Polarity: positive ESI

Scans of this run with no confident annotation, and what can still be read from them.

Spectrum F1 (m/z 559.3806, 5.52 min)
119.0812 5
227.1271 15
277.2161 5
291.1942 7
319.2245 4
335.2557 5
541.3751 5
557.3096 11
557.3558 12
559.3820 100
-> By mass alone: 119.0812 C4H11N2O2+.

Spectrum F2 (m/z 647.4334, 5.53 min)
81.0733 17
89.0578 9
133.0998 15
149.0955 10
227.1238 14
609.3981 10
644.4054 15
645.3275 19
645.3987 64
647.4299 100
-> By mass alone: 149.0955 C10H13O+.

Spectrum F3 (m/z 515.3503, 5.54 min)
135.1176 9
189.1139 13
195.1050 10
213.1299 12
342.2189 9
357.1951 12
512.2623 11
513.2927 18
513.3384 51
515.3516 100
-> Not annotated.

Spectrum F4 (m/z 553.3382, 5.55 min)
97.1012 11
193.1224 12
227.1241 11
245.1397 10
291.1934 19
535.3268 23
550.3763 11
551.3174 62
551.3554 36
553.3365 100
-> Mass differences fit H2O to 535.3268. By mass alone: 97.1012 C7H13+.

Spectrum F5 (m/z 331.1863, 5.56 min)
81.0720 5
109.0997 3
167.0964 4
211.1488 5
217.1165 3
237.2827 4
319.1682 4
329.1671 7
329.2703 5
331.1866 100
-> Tentative composition C18H28NaO4+. A better scan would help confirm this.

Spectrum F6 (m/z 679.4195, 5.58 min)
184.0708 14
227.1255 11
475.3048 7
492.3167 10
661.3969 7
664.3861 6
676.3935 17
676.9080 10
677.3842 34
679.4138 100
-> Not annotated.

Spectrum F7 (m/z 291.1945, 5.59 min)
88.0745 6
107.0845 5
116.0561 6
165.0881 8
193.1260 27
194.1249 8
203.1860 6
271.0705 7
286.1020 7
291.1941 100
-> Tentative composition C18H27O3+. A better scan would help confirm this.

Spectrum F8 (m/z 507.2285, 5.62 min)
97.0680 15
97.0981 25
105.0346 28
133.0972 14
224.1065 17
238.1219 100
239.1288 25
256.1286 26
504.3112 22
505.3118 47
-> [M+H]+ of C32H30N2O4, probably Asperphenamate, O=C(NC(COC(=O)C(Cc1ccccc1)NC(=O)c1ccccc1)Cc1ccccc1)c1ccccc1.

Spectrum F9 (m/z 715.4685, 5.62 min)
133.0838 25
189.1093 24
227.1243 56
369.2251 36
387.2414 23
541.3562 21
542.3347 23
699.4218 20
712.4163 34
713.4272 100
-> No confident match or formula.

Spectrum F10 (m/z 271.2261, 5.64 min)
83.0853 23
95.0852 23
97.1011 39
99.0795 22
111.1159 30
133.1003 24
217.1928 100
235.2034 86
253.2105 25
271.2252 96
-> Ion formula C16H31O3+; adduct and structure open.

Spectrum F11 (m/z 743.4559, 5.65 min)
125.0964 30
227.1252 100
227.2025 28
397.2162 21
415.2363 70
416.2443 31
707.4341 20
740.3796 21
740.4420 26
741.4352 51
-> Mass differences fit 2 H2O to 707.4341.

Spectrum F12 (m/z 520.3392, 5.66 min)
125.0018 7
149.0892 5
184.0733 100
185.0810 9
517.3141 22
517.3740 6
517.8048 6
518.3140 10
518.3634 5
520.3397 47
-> A weak lead: LPC 18:2, C26H50NO7P, [M+H]+.
Fragment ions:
- m/z 184.0733 C5H15NO4P+
- m/z 185.0810 C9H13O4+
- m/z 520.3397 C26H51NO7P+ (precursor)

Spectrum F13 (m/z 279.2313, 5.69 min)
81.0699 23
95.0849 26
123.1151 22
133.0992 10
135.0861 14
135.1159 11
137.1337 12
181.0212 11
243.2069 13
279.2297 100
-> Ion formula C18H31O2+; adduct and structure open.

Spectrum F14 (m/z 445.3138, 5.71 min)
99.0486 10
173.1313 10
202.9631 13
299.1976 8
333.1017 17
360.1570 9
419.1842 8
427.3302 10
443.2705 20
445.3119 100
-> Ion formula C22H46NaO7+; adduct and structure open. Another ion of the same compound would help confirm this.

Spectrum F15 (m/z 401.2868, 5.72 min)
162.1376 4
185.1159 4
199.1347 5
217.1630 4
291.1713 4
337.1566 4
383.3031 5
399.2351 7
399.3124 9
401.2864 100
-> Ion formula C20H42NaO6+; adduct and structure open. Another ion of the same compound would help confirm this.

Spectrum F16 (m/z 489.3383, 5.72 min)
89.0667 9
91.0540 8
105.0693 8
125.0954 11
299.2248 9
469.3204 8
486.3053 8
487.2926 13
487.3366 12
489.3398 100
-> Tentative composition C24H50NaO8+. Another ion of the same compound would help confirm this.

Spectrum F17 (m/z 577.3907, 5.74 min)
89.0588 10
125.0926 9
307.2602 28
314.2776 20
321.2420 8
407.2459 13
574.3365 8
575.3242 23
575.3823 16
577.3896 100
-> By mass alone: 89.0588 C4H9O2+.

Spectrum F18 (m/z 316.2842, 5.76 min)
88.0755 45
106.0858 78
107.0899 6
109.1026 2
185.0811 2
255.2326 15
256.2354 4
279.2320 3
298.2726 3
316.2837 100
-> Ion C18H38NO3+, likely [M+H]+ of C18H37NO3; structure open. A better scan would help confirm this.
Ranked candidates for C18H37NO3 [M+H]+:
- N,N-bis(2-hydroxyethyl)tetradecanamide, CCCCCCCCCCCCCC(=O)N(CCO)CCO 38%
- none of these 62%
Fragment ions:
- m/z 88.0755 C4H10NO+
- m/z 106.0858 C4H12NO2+
- m/z 316.2837 C18H38NO3+ (precursor)

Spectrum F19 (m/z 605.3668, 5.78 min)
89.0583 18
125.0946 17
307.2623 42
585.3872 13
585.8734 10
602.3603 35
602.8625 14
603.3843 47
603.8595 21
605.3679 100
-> Tentative composition C34H53O9+. A better scan would help confirm this.

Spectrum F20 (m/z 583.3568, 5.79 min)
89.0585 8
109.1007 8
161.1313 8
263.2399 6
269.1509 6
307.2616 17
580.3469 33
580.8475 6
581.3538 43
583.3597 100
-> By mass alone: 161.1313 C12H17+, 109.1007 C8H13+.

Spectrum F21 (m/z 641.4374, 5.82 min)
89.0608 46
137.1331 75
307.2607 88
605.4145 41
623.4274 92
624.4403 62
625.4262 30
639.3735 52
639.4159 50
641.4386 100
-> Mass differences fit 2 H2O to 605.4145.

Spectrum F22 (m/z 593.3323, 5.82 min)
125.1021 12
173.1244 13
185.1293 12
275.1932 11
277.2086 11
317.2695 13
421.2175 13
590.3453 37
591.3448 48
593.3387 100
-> Not annotated.

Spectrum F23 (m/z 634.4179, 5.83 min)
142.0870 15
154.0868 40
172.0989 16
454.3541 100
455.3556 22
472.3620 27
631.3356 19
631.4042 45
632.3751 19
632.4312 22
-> Mass differences fit C6H10O5 to 472.3620, C6H12O6 to 454.3541.

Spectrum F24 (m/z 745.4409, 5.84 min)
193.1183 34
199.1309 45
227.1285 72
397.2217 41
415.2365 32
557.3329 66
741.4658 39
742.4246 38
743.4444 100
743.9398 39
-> No annotation.

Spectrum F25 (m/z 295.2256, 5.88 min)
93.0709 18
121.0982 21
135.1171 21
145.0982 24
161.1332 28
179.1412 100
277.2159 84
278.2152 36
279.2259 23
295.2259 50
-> Ion formula C18H31O3+; adduct and structure open. A better scan would help confirm this. Some main peaks are unassigned, so the spectrum may be mixed.

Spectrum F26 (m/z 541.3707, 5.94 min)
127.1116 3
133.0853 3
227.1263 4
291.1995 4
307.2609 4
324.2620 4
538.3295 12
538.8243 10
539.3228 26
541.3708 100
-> By mass alone: 133.0853 C6H13O3+, 127.1116 C8H15O+.

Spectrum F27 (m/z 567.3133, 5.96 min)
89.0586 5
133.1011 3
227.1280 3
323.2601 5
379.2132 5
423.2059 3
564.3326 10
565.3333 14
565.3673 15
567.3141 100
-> Ion formula C28H48NaO10+; adduct and structure open. Another ion of the same compound would help confirm this.

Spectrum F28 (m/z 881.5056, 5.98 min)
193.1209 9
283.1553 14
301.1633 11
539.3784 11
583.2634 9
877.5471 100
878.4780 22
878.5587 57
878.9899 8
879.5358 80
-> Unknown.

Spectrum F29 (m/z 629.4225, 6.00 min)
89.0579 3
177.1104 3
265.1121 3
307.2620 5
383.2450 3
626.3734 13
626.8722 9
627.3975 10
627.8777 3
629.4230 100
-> No annotation.

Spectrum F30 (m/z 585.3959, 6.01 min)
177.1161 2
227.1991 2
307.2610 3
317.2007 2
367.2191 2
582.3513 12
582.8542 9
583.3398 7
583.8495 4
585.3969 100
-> Not annotated.

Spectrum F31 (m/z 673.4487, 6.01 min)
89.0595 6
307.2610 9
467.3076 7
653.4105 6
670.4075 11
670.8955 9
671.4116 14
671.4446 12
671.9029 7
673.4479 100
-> By mass alone: 89.0595 C4H9O2+.

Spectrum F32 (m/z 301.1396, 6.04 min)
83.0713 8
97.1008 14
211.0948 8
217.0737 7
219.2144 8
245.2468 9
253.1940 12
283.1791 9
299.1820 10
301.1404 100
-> Tentative composition C16H22NaO4+. A better scan would help confirm this.

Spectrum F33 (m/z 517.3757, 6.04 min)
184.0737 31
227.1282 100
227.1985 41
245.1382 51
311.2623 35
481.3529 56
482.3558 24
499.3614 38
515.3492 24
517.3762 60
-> Mass differences fit 2 H2O to 481.3529.

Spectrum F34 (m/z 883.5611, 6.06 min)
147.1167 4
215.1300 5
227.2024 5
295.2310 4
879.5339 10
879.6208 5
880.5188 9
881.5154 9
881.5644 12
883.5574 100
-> Tentative composition C42H84NaO17+. Another ion of the same compound would help confirm this.
